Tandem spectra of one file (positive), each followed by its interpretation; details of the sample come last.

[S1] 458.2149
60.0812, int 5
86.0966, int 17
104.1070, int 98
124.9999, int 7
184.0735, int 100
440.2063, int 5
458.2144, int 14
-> Main product ions: 440.2063 C18H35NO9P+, 184.0735 C5H15NO4P+, 124.9999 C2H6O4P+, 104.1070 C5H14NO+, 86.0966 C5H12N+, 60.0812 C3H10N+. Tentatively the lipid LPC 10:1;O3 (C18H36NO10P, [M+H]+). Confidence 0.81. It comes off at 2.5 min.

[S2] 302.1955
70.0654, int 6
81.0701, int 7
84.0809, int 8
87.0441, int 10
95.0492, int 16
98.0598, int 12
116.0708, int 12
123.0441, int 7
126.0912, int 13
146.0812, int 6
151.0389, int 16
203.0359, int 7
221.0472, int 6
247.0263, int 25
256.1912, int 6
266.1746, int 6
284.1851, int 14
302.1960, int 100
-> Losses from the precursor: H2O to 284.1851, 2 H2O to 266.1746, CH2O2 to 256.1912. Ion formula probably C15H28NO5+. Confidence 0.69. It comes off at 2.5 min.

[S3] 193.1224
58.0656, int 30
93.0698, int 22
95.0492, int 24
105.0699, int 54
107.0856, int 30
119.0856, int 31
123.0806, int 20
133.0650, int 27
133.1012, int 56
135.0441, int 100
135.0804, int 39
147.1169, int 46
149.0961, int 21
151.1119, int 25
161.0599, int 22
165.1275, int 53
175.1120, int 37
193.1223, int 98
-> Losses from the precursor: H2O to 175.1120, CO to 165.1275, CH2O2 to 147.1169, C2H4O2 to 133.1012. Peaks explained: 135.0441 C8H7O2+, 133.1012 C10H13+, 105.0699 C8H9+. [M+H-H2O]+ of C12H18O3; a weak lead is Jasmonic acid, CCC=CCC1C(=O)CCC1CC(=O)O or something close to it. Confidence 0.62. It comes off at 2.4 min.
Chance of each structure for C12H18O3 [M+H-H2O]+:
18% Jasmonic acid, CCC=CCC1C(=O)CCC1CC(=O)O
82% not listed

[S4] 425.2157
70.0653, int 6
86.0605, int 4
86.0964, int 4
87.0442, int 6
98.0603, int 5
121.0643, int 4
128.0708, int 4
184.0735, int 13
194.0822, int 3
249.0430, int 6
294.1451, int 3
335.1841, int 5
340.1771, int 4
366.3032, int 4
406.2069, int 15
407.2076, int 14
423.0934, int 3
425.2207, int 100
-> Small ions: 128.0708 C6H10NO2+, 98.0603 C5H8NO+, 87.0442 C4H7O2+, 86.0964 C5H12N+, 86.0605 C4H8NO+, 70.0653 C4H8N+. Often a marker: 70.0653 (proline immonium); isomers are possible. No formula scored well. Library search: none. It comes off at 2.4 min.

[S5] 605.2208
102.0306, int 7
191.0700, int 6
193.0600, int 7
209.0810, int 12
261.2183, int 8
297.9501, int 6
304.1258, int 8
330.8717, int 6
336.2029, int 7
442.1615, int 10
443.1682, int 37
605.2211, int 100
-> Losses from the precursor: C6H10O5 to 443.1682. Ion formula probably C28H38NaO13+. Confidence 0.52. It comes off at 2.5 min.
Chance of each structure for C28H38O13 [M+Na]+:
26% 5,5'-Dimethoxylariciresinol 4-O-glucoside, COc1cc(CC2COC(c3cc(OC)c(OC4OC(CO)C(O)C(O)C4O)c(OC)c3)C2CO)cc(OC)c1O
8% Tortoside B (Manglieside E), COc1cc(C2OCC(Cc3cc(OC)c(OC4OC(CO)C(O)C(O)C4O)c(OC)c3)C2CO)cc(OC)c1O
66% not listed

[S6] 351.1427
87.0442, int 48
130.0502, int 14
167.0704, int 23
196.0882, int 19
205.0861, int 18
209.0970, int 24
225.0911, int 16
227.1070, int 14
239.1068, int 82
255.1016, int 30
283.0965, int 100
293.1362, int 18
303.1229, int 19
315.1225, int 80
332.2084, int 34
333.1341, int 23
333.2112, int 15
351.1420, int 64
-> Losses from the precursor: 2 H2O to 315.1225, C6H10O4 to 205.0861. Ranked ion formulas (unconfirmed): C18H23O7+ 0.75. The first would be C18H22O7 as [M+H]+. Under C18H23O7+: fragment formulas: 283.0965 C17H15O4+, 239.1068 C16H15O2+. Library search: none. It comes off at 2.4 min.

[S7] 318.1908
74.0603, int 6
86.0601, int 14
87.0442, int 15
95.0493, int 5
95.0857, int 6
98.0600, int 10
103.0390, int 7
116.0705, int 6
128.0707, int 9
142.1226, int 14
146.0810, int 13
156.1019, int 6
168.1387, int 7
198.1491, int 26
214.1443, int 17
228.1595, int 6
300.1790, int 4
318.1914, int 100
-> Ion formula C15H28NO6+; adduct and structure open. A better scan would help confirm this. Confidence 0.97. It comes off at 2.4 min.

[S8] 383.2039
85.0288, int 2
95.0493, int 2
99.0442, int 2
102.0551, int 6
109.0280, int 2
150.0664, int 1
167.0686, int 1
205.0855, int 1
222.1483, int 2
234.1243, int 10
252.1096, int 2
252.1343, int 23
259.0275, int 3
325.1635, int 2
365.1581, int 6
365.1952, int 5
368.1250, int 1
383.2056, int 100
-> Ion formula probably C18H32NaO7+. A better scan would help confirm this. It comes off at 2.4 min.

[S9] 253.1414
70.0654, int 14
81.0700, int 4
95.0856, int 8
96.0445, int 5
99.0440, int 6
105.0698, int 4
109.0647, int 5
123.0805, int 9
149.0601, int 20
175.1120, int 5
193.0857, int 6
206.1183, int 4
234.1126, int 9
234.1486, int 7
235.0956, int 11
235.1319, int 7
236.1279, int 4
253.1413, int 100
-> Losses from the precursor: H2O to 235.1319. Small ions: 105.0698 C8H9+, 99.0440 C5H7O2+, 95.0856 C7H11+, 81.0700 C6H9+, 70.0654 C4H8N+. Often a marker: 70.0654 (proline immonium); isomers are possible. No formula scored well. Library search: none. It comes off at 2.5 min.

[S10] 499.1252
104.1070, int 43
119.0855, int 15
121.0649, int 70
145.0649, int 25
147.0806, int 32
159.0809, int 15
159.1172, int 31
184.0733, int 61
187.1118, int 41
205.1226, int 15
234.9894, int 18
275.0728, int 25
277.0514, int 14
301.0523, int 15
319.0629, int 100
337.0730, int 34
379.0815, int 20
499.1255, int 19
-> Losses from the precursor: C6H10O5 to 337.0730, C6H12O6 to 319.0629. Small ions: 159.1172 C12H15+, 121.0649 C8H9O+, 119.0855 C9H11+, 104.1070 C5H14NO+. Often a marker: 104.1070 (choline); isomers are possible. Ranked ion formulas (unconfirmed): C21H24N4NaO7S+ 0.16; C26H19N4O7+ 0.13. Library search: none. It comes off at 2.6 min.

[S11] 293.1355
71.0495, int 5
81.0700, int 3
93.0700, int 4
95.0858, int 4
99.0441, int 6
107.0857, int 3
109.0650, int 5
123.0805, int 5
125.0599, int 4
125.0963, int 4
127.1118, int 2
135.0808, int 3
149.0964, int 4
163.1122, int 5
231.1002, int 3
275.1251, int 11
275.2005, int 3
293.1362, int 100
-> Losses from the precursor: H2O to 275.1251. Small ions: 163.1122 C11H15O+, 149.0964 C10H13O+, 125.0963 C8H13O+, 123.0805 C8H11O+, 109.0650 C7H9O+, 99.0441 C5H7O2+, 95.0858 C7H11+, 71.0495 C4H7O+. No formula scored well. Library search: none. It comes off at 2.4 min.

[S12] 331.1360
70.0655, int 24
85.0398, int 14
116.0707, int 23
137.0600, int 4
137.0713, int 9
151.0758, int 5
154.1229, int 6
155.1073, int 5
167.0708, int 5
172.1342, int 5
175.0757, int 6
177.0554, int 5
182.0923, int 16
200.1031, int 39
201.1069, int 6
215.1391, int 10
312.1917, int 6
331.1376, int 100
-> Small ions: 167.0708 C9H11O3+, 155.1073 C9H15O2+, 154.1229 C9H16NO+, 151.0758 C9H11O2+, 137.0600 C8H9O2+, 116.0707 C5H10NO2+, 85.0398 C3H5N2O+, 70.0655 C4H8N+. Often a marker: 70.0655 (proline immonium); isomers are possible. Ranked ion formulas (unconfirmed): C11H19N6O6+ 0.29. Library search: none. It comes off at 2.5 min.

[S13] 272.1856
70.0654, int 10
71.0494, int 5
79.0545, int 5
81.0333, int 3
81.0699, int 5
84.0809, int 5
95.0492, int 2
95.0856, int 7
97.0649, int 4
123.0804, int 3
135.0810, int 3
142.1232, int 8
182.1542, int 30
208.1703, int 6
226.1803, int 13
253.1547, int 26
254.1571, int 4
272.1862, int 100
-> Losses from the precursor: CH2O2 to 226.1803, CH2O2 + H2O to 208.1703. Ion formula probably C14H26NO4+. Confidence 0.63. It comes off at 2.4 min.

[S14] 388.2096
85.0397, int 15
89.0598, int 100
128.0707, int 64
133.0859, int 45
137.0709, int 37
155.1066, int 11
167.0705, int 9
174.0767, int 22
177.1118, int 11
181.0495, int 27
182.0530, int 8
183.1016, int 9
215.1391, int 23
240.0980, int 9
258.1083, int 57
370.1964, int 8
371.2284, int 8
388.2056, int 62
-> Small ions: 167.0705 C9H11O3+, 155.1066 C9H15O2+, 137.0709 C7H9N2O+, 133.0859 C6H13O3+, 128.0707 C6H10NO2+, 89.0598 C4H9O2+, 85.0397 C3H5N2O+. Often a marker: 133.0859 (polyethylene glycol unit), 89.0598 (polyethylene glycol unit); isomers are possible. No formula scored well. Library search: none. It comes off at 2.4 min.

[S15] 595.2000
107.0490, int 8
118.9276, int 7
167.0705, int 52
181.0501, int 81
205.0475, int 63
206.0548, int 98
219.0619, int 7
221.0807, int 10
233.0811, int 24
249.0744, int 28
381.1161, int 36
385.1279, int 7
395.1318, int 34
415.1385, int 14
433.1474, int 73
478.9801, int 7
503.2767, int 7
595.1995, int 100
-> Losses from the precursor: C6H10O5 to 433.1474, C6H12O6 to 415.1385. C26H36NaO14+; most likely C26H36O14 as [M+Na]+. No structure assigned. Likely class: Lignan glycosides. A better scan would help confirm this. Confidence 0.88. It comes off at 2.4 min.
Chance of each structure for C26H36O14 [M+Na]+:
16% COc1cc(CO)cc(OC)c1OC(CO)C(O)c1cc(OC)c(OC2OC(CO)C(O)C(O)C2O)c(OC)c1 (in silico)
84% not listed

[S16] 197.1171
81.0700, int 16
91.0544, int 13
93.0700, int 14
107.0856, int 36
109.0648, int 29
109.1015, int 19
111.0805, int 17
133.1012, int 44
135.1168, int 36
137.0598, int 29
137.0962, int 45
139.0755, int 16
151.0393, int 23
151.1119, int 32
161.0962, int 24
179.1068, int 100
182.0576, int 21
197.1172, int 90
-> Losses from the precursor: H2O to 179.1068, CH2O2 to 151.1119, C2H4O2 to 137.0962, CH2O2 + H2O to 133.1012. [M+H]+ of C11H16O3; best candidate, uncertain: Loliolide, CC1(C)CC(O)CC2(C)OC(=O)C=C12. Confidence 0.66. It comes off at 2.5 min.
Chance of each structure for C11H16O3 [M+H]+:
66% Loliolide, CC1(C)CC(O)CC2(C)OC(=O)C=C12
34% not listed

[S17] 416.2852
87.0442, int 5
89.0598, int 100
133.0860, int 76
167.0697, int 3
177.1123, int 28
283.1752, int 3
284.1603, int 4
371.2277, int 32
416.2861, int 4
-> Losses from the precursor: C2H7N to 371.2277. C18H42NO9+; most likely C18H38O9 as [M+NH4]+. No structure assigned. Likely class: Organooxygen compounds. Confidence 0.84. It comes off at 2.5 min.
Chance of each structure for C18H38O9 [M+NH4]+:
41% 3,6,9,12,15,18,21,24-octaoxahexacosan-1-ol, CCOCCOCCOCCOCCOCCOCCOCCOCCO
59% not listed

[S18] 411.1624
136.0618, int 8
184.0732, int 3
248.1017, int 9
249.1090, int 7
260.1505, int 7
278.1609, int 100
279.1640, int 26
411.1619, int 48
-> C18H28NaO9+; most likely C18H28O9 as [M+Na]+. No structure assigned. Much of the strong signal is not assigned to this ion. It comes off at 2.5 min.

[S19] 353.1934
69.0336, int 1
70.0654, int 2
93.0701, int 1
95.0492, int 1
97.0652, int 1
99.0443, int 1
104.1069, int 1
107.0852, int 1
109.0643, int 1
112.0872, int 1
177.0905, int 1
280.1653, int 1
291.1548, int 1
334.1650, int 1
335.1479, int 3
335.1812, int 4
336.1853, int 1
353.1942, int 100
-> Small ions: 112.0872 C5H10N3+, 107.0852 C8H11+, 104.1069 C5H14NO+, 99.0443 C5H7O2+, 97.0652 C6H9O+, 95.0492 C6H7O+, 93.0701 C7H9+, 70.0654 C4H8N+. Often a marker: 104.1069 (choline), 70.0654 (proline immonium); isomers are possible. No formula scored well. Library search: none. It comes off at 2.5 min.

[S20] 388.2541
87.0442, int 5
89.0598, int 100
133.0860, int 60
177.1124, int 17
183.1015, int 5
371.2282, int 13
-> Losses from the precursor: NH3 to 371.2282. Likely Octaethylene glycol, OCCOCCOCCOCCOCCOCCOCCOCCO (C16H34O9, [M+NH4]+). Confidence 0.90. It comes off at 2.5 min.
Chance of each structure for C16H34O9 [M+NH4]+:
90% Octaethylene glycol, OCCOCCOCCOCCOCCOCCOCCOCCO
10% not listed

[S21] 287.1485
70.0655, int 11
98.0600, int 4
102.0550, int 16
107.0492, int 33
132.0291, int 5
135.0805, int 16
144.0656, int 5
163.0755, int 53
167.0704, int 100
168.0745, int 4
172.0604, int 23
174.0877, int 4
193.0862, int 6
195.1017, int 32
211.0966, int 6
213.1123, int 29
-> Small ions: 135.0805 C9H11O+, 107.0492 C7H7O+, 102.0550 C4H8NO2+, 70.0655 C4H8N+. No formula scored well. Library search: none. It comes off at 2.5 min.

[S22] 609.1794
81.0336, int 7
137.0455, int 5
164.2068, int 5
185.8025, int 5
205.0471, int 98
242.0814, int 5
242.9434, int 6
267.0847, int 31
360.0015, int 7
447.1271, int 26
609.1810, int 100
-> Losses from the precursor: C6H10O5 to 447.1271. C26H34NaO15+; most likely C26H34O15 as [M+Na]+. No structure assigned. Likely class: Tannins. A better scan would help confirm this. Confidence 0.90. It comes off at 2.5 min.
Chance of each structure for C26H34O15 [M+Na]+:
25% COc1cc(C(=O)OCC2OC(OC(CO)C(O)c3cc(OC)c(O)c(OC)c3)C(O)C(O)C2O)cc(OC)c1O
9% COc1cc(C(=O)OCC2OC(Oc3c(OC)cc(C(O)C(O)CO)cc3OC)C(O)C(O)C2O)cc(OC)c1O (in silico)
66% not listed

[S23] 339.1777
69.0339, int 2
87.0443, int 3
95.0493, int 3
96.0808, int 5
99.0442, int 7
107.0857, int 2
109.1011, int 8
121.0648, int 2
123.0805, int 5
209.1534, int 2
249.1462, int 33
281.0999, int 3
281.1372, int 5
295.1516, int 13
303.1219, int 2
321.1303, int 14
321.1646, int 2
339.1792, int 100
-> Fragments: 295.1516 C14H24NaO5+, 249.1462 C13H22NaO3+, 109.1011 C8H13+, 99.0442 C5H7O2+. Ion formula probably C16H28NaO6+. Confidence 0.51. It comes off at 2.5 min.

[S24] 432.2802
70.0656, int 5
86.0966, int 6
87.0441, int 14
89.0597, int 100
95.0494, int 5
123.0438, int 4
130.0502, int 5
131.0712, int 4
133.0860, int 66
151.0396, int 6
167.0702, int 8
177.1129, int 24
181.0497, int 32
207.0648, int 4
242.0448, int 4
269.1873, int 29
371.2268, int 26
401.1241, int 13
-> Ion formula probably C18H42NO10+. Confidence 0.76. It comes off at 2.5 min.

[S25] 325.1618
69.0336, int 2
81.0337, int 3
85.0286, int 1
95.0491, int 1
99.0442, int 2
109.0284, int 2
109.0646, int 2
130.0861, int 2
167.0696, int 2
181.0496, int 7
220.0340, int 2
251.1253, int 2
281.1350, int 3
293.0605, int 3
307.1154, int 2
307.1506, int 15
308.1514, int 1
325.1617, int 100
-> Losses from the precursor: H2O to 307.1506. Ion formula probably C15H26NaO6+. This ion alone may not settle the call. It comes off at 2.5 min.

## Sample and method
Mass spectrometer: Q Exactive
Method: C18 RP-UHPLC Q Exactive positive
Run type: blank
Project: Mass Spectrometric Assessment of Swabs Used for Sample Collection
